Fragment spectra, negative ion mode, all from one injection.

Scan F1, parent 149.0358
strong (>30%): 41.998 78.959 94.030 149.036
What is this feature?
Fragment formulas: 94.030 C5H4NO-, 41.998 CNO-. C7H5N2O2-; most likely C7H6N2O2 as [M-H]-. No structure assigned. Observed at 5.1 min. Energy setting: 30.

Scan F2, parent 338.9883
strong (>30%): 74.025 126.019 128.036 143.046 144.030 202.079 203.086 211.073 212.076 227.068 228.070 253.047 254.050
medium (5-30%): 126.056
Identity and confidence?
Tentative composition C6H13O12P2-. A better scan would help confirm this. Much of the strong signal is not assigned to this ion. Observed at 5.1 min. Energy setting: 30.

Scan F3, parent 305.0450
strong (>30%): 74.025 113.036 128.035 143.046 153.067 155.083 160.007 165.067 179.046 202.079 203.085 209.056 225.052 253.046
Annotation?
Main product ions: 225.052 C9H9N2O5-, 160.007 C5H6NO3S-, 143.046 C5H7N2O3-, 128.035 C5H6NO3-. Tentative composition C10H13N2O7S-. Estimated probability 0.68. Observed at 5.1 min. Energy setting: 30.

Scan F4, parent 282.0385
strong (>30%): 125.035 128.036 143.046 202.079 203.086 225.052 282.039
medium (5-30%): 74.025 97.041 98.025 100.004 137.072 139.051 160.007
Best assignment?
Small ions: 143.046 C5H7N2O3-, 139.051 C6H7N2O2-, 128.036 C5H6NO3-, 125.035 C5H5N2O2-, 100.004 C3H2NO3-. No formula scored well. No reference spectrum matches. Observed at 5.2 min. Energy setting: 30.

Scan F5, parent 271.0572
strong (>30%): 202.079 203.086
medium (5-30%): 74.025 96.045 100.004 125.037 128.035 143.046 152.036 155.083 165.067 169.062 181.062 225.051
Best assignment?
Losses from the precursor: CH2O2 to 225.051. Peaks explained: 225.051 C9H9N2O5-, 165.067 C8H9N2O2-, 143.046 C5H7N2O3-, 100.004 C3H2NO3-. Tentative composition C10H11N2O7-. Much of the strong signal is not assigned to this ion. Observed at 5.2 min. Energy setting: 30.

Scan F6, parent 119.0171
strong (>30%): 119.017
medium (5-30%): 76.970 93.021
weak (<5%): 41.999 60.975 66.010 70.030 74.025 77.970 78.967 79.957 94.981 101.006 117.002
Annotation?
Losses from the precursor: H2O to 101.006, C3H6 to 76.970. No formula scored well. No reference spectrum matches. Observed at 5.2 min. Energy setting: 30.

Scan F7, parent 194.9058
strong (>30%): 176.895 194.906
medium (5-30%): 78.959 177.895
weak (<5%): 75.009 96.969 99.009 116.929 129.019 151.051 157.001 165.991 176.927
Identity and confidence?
Reads as inorganic or metal-containing ion. Estimated probability 0.80. Observed at 5.2 min. Energy setting: 30.

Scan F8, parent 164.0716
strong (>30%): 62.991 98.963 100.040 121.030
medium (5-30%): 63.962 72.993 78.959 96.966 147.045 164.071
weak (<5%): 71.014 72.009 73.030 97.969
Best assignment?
Tentative composition C9H10NO2-. This spectrum alone may not be enough to confirm it. The spectrum may be mixed. Observed at 5.2 min. Energy setting: 30.

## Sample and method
Mass spectrometer: Thermo Orbitrap Exploris 120
Run type: pooled QC
This injection: chromatography: HILIC; ACQUITY UPLC BEH Amide (150 x 2.1 mm, 1.7 μm); material: Tumor cells
Dataset: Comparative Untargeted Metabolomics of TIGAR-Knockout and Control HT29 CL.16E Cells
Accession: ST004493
